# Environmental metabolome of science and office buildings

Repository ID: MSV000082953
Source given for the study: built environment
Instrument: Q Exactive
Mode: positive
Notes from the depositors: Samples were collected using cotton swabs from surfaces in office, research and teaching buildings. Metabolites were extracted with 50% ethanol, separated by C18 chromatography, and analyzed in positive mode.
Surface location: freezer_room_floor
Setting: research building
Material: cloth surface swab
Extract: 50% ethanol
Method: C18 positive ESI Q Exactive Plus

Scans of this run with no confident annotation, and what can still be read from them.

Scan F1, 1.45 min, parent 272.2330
vs, above 60% of base peak: 227.175 [C12H23N2O2+ loss of C2H7N]. s, 25-60%: 100.112 [C6H14N+]. m, 5-25%: 58.065 [C3H8N+] / 149.059 [C9H9O2+] / 209.165 [C12H21N2O+ loss of C2H9NO] / 213.091 / 228.178 / 231.006 / 241.085. w, below 5%: 83.085 [C6H11+] / 107.049 / 123.044 [C7H7O2+] / 123.117 / 128.107 [C7H14NO+] / 137.059 / 181.064 / 255.170.
Annotation: Best ion formula, uncertain: C14H30N3O2+. This scan alone may not settle the call.

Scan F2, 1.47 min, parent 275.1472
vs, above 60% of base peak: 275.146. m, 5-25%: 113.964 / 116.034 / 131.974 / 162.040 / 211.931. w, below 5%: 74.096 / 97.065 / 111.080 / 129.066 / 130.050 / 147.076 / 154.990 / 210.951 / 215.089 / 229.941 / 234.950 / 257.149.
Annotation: By mass alone: 129.066 C5H9N2O2+, 111.080 C7H11O+, 97.065 C6H9O+, 74.096 C4H12N+. No confident formula. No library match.

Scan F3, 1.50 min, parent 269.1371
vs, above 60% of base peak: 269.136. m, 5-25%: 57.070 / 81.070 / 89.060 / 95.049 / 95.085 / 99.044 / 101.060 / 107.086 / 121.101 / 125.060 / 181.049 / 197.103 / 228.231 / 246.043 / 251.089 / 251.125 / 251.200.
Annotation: Losses from the precursor: C6H10O5 to 107.086. By mass alone: 125.060 C7H9O2+, 121.101 C9H13+, 107.086 C8H11+, 101.060 C5H9O2+, 99.044 C5H7O2+, 95.085 C7H11+, 95.049 C6H7O+, 89.060 C4H9O2+, 81.070 C6H9+, 57.070 C4H9+. Commonly read as 89.060 (polyethylene glycol unit), though other structures fit. No confident formula. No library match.

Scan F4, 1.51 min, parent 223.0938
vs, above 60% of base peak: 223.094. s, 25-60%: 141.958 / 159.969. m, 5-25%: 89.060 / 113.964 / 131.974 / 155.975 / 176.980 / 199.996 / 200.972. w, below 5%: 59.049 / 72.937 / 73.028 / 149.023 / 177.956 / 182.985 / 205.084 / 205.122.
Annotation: Best ion formula, uncertain: C10H16NaO4+. Another ion of the same compound would help confirm this. Some main peaks are unassigned, so the spectrum may be mixed.

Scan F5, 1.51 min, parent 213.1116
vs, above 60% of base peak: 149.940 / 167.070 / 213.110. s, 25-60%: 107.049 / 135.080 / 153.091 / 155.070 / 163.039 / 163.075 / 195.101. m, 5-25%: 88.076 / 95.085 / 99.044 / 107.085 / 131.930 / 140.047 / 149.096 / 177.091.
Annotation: Losses from the precursor: H2O to 195.101, C2H6O to 167.070, C2H4O2 to 153.091, CH2O2 + H2O to 149.096. By mass alone: 167.070 C9H11O3+, 155.070 C8H11O3+, 153.091 C9H13O2+, 149.096 C10H13O+, 135.080 C9H11O+, 107.085 C8H11+, 107.049 C7H7O+, 99.044 C5H7O2+, 95.085 C7H11+, 88.076 C4H10NO+. No confident formula. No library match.

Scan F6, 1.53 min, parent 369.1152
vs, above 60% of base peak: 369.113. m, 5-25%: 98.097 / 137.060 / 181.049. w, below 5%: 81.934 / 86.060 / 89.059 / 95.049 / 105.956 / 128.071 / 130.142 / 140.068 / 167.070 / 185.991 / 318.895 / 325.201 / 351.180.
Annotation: Best ion formula, uncertain: C15H22NaO9+. This scan alone may not settle the call.

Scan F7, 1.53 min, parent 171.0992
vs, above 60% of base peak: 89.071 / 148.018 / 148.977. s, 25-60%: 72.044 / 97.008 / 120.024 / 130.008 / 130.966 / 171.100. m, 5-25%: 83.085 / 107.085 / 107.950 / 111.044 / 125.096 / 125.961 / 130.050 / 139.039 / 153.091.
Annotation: By mass alone: 111.044 C6H7O2+. No confident formula. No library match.

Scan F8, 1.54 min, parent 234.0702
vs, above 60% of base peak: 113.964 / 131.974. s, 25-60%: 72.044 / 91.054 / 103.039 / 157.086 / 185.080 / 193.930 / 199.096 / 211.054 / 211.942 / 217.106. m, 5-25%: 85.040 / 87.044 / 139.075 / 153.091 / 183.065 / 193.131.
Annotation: By mass alone: 103.039 C4H7O3+, 91.054 C7H7+, 85.040 C3H5N2O+, 72.044 C3H6NO+. Commonly read as 91.054 (benzyl or tropylium), though other structures fit. No confident formula. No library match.
